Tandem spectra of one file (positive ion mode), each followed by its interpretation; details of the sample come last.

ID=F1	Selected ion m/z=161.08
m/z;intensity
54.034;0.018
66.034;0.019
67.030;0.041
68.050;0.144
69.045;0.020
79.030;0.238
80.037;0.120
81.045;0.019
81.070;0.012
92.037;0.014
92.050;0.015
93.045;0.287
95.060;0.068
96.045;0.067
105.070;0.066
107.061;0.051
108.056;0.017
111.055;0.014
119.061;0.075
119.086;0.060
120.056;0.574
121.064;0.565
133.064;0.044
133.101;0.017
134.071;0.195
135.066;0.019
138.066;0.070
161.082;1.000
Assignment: Fragments with one fitting formula: 107.061 C6H7N2+, 96.045 C5H6NO+, 95.060 C5H7N2+, 93.045 C5H5N2+, 79.030 C4H3N2+, 68.050 C4H6N+, 67.030 C3H3N2+. tR 639 s.

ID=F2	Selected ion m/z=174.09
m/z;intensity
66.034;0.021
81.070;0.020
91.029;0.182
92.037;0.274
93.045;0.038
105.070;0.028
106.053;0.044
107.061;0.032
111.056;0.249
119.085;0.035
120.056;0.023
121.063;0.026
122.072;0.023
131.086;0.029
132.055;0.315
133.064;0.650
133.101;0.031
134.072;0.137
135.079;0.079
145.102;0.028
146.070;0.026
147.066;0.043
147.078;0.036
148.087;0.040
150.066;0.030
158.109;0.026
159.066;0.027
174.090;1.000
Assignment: Fragments with one fitting formula: 134.072 C7H8N3+, 132.055 C7H6N3+, 119.085 C9H11+. tR 639 s.

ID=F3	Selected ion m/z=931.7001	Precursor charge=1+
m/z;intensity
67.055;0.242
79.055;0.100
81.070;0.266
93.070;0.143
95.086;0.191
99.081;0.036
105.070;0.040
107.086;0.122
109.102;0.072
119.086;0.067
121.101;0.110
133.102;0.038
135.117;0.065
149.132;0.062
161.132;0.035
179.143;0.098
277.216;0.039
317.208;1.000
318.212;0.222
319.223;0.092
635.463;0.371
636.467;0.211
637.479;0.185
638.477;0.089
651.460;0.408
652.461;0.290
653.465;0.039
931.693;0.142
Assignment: Fragments with one fitting formula: 119.086 C9H11+, 109.102 C8H13+, 107.086 C8H11+, 95.086 C7H11+, 93.070 C7H9+, 81.070 C6H9+, 79.055 C6H7+, 67.055 C5H7+. tR 639 s.

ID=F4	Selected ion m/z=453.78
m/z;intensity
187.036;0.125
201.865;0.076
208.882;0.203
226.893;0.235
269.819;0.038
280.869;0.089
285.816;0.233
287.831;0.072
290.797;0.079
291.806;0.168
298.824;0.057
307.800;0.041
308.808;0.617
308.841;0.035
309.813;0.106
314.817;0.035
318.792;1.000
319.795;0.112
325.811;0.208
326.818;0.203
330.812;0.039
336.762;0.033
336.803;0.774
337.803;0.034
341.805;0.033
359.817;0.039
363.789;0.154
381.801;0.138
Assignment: Likely inorganic or metal-containing ion. tR 639 s.

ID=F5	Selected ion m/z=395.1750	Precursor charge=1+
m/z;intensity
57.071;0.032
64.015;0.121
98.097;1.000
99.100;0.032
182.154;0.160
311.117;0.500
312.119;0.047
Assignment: Fragments with one fitting formula: 98.097 C6H12N+. tR 641 s.

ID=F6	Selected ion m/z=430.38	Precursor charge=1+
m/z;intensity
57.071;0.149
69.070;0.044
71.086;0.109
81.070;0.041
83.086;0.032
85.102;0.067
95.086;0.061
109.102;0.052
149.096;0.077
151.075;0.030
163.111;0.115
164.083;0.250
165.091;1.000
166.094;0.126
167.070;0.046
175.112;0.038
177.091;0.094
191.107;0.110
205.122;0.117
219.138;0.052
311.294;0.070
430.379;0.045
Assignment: Fragments with one fitting formula: 149.096 C10H13O+, 109.102 C8H13+, 95.086 C7H11+, 85.102 C6H13+, 71.086 C5H11+, 57.071 C4H9+. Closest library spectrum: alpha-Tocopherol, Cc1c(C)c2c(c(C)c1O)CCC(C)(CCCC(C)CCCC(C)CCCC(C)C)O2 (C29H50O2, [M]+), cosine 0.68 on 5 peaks; too weak to name it. tR 641 s.

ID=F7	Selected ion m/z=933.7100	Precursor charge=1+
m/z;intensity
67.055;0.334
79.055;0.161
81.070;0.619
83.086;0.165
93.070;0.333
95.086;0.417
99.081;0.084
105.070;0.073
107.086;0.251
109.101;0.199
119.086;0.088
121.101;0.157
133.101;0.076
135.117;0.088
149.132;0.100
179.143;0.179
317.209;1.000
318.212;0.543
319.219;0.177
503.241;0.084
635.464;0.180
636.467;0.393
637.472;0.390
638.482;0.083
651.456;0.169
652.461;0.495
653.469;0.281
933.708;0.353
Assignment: Ion formula probably C57H96NaO8+. What was isolated is the M+2 isotope of that ion. tR 641 s.

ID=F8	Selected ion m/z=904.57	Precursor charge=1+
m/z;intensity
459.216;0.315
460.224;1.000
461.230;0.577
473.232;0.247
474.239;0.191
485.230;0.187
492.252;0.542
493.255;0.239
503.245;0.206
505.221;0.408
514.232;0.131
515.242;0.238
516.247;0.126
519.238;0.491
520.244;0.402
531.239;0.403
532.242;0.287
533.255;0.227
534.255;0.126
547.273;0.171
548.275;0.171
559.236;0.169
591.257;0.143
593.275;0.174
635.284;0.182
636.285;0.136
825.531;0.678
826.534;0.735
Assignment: Likely formula C55H74N4O7 ([M+H]+, ion C55H75N4O7+). Likely class: Tetrapyrroles and derivatives. What was isolated is the M+1 isotope of that ion. tR 641 s.

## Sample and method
Organism or sample type: Euphorbiaceae
Acquired on: Q-Exactive Plus
Preparation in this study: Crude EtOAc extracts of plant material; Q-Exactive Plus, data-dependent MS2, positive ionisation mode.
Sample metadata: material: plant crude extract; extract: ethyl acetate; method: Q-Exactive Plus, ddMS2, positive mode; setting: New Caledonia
Title: New Caledonian Euphorbiaceae part1
